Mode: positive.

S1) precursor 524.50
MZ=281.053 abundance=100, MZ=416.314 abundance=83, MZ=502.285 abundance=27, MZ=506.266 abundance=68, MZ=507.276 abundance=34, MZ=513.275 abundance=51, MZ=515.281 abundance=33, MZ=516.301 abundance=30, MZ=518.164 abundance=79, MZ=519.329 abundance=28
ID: Reads as siloxane background ion. A better scan would help confirm this. RT 15.3 min.

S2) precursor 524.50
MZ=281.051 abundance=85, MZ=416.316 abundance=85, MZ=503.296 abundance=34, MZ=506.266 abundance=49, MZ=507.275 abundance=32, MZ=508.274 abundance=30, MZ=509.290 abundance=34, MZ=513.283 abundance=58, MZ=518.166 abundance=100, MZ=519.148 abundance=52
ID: Reads as siloxane background ion. A better scan would help confirm this. RT 15.4 min.

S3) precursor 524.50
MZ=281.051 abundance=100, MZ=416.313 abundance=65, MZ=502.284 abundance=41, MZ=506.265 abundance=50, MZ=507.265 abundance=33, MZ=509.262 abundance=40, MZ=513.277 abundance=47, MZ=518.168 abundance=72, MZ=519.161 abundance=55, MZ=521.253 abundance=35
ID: Reads as siloxane background ion. A better scan would help confirm this. RT 15.4 min.

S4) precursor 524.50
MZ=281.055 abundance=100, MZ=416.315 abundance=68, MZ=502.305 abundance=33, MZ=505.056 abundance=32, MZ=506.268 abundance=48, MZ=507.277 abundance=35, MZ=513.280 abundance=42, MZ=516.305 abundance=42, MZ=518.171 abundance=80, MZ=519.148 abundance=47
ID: Reads as siloxane background ion. A better scan would help confirm this. RT 15.4 min.

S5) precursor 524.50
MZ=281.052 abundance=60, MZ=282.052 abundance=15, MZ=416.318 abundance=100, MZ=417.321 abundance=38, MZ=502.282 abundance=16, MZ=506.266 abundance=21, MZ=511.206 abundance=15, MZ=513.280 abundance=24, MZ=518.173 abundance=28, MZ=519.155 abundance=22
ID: Reads as siloxane background ion. A better scan would help confirm this. RT 15.4 min.

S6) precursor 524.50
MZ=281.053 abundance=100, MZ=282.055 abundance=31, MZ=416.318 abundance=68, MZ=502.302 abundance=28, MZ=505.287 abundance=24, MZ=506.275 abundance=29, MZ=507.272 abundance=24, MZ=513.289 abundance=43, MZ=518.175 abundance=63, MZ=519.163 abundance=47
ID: Reads as siloxane background ion. A better scan would help confirm this. RT 15.4 min.

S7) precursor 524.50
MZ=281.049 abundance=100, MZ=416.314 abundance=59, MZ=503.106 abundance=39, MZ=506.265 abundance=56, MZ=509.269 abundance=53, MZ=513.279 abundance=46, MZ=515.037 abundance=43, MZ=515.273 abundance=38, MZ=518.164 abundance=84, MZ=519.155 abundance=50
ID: Reads as siloxane background ion. A better scan would help confirm this. RT 15.4 min.

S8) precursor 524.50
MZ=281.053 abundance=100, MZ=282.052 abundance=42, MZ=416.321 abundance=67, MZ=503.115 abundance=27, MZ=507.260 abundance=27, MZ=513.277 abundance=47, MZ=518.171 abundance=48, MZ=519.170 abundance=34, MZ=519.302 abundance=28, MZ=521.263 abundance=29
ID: Reads as siloxane background ion. A better scan would help confirm this. RT 15.4 min.

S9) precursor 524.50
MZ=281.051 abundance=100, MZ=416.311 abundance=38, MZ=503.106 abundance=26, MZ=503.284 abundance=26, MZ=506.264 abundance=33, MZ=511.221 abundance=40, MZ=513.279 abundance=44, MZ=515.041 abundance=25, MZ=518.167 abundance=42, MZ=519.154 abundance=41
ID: Reads as siloxane background ion. A better scan would help confirm this. RT 15.4 min.

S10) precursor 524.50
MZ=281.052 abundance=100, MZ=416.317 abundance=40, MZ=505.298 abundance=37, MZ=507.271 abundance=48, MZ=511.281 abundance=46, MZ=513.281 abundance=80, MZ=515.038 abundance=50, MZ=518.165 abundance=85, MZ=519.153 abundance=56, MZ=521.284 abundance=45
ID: Reads as siloxane background ion. A better scan would help confirm this. RT 15.5 min.

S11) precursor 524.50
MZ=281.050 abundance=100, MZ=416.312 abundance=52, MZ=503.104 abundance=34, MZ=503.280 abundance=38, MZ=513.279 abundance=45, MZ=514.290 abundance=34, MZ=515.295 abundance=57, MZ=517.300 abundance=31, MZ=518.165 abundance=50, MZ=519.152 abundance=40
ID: Reads as siloxane background ion. A better scan would help confirm this. RT 15.5 min.

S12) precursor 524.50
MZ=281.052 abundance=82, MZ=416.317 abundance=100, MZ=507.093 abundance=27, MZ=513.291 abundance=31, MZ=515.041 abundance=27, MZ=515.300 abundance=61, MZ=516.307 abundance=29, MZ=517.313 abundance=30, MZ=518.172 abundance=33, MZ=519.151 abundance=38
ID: Reads as siloxane background ion. A better scan would help confirm this. RT 15.5 min.

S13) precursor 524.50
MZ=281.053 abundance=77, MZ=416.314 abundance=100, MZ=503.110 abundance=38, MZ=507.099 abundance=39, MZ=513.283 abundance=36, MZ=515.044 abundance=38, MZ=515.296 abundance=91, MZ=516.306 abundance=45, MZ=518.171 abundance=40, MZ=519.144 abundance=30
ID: Reads as siloxane background ion. A better scan would help confirm this. RT 15.5 min.

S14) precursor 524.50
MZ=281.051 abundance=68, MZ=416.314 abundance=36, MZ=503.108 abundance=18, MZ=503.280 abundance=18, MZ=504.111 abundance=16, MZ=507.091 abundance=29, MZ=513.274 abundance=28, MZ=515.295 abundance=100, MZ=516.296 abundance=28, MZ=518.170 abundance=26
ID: Reads as siloxane background ion. A better scan would help confirm this. RT 15.5 min.

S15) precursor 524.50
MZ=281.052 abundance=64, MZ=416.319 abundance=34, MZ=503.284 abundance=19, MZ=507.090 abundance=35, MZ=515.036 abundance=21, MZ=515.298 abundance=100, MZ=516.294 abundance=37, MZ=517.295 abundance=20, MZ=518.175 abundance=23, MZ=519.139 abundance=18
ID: Reads as siloxane background ion. A better scan would help confirm this. RT 15.5 min.

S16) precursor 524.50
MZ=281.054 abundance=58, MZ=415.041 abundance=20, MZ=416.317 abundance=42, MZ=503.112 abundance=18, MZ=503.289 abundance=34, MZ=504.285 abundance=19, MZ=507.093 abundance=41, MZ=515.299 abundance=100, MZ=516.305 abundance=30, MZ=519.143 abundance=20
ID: Reads as siloxane background ion. A better scan would help confirm this. RT 15.5 min.

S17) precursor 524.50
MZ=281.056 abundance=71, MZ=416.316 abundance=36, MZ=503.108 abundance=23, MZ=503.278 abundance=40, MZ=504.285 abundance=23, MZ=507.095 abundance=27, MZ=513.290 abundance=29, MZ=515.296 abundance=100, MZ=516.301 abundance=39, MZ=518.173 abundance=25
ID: Reads as siloxane background ion. A better scan would help confirm this. RT 15.5 min.

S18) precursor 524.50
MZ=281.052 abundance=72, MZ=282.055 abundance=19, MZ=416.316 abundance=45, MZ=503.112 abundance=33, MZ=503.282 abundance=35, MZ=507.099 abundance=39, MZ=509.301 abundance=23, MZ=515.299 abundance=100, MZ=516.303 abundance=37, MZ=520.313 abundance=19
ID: Reads as siloxane background ion. A better scan would help confirm this. RT 15.5 min.

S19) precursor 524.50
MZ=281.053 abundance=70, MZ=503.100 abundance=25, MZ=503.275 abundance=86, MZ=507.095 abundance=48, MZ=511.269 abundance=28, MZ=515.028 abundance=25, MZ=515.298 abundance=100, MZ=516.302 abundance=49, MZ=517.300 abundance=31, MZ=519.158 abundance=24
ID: Reads as siloxane background ion. A better scan would help confirm this. RT 15.6 min.

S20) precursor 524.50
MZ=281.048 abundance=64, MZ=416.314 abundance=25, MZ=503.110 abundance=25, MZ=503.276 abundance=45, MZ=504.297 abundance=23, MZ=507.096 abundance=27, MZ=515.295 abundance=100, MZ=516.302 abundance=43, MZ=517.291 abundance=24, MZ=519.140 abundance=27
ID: Reads as siloxane background ion. A better scan would help confirm this. RT 15.6 min.

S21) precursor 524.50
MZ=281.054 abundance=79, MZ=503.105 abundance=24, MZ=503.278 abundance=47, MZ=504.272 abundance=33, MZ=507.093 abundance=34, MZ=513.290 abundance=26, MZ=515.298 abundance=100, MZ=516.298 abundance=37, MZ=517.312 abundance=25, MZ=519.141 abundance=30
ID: Reads as siloxane background ion. A better scan would help confirm this. RT 15.6 min.

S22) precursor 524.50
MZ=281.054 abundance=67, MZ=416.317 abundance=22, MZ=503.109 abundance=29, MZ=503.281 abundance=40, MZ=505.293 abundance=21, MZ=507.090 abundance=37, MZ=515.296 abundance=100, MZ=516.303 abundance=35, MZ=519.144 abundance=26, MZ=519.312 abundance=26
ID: Reads as siloxane background ion. A better scan would help confirm this. RT 15.6 min.

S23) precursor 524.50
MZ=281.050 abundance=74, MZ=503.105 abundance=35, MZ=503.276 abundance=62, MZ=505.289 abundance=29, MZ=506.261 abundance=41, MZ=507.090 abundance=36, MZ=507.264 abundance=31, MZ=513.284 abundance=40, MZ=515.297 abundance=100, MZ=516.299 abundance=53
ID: Reads as siloxane background ion. A better scan would help confirm this. RT 15.6 min.

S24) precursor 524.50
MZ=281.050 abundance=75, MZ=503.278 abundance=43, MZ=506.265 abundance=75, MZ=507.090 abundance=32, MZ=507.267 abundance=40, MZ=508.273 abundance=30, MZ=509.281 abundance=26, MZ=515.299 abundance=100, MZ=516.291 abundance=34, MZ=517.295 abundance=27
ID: Reads as siloxane background ion. A better scan would help confirm this. RT 15.6 min.

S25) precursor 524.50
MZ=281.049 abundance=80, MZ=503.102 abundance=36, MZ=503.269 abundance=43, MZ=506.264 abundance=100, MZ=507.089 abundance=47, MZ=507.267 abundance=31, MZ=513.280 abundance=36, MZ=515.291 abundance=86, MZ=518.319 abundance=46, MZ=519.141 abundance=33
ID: Reads as siloxane background ion. A better scan would help confirm this. RT 15.6 min.

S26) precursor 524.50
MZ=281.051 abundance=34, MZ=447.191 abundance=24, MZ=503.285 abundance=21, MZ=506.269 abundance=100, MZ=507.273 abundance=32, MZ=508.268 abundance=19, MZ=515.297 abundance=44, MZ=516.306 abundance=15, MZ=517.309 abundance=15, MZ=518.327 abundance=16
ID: Reads as siloxane background ion. A better scan would help confirm this. RT 15.6 min.

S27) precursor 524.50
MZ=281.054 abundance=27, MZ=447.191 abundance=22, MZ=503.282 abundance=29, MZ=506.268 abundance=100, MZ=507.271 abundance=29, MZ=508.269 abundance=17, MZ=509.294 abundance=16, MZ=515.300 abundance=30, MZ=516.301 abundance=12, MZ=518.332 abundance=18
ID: Reads as siloxane background ion. A better scan would help confirm this. RT 15.6 min.

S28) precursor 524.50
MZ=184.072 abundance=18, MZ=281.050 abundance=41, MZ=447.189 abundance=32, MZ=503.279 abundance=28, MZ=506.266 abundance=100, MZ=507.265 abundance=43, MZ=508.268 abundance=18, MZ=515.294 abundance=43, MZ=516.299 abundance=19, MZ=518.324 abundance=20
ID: Reads as siloxane background ion. A better scan would help confirm this. RT 15.7 min.

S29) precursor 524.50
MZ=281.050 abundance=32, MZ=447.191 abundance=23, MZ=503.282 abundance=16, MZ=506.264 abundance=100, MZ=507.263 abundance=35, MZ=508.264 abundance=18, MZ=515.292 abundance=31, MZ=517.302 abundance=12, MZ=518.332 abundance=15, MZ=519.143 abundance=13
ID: Reads as siloxane background ion. A better scan would help confirm this. RT 15.7 min.

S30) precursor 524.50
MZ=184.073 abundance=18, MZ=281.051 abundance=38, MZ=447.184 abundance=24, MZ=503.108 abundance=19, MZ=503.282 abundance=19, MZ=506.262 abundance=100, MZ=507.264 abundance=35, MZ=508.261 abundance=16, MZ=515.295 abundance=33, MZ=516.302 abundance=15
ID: Reads as siloxane background ion. A better scan would help confirm this. RT 15.7 min.

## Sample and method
Organism: Homo sapiens
Instrument: TripleTOF 5600+
Method: SWATH positive mode
Material: serum
Clinical group: NASH without carcinoma
Project: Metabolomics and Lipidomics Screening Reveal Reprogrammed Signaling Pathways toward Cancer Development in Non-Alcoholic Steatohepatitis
Tags: NASH, HCC, Cancer, Metabolomics
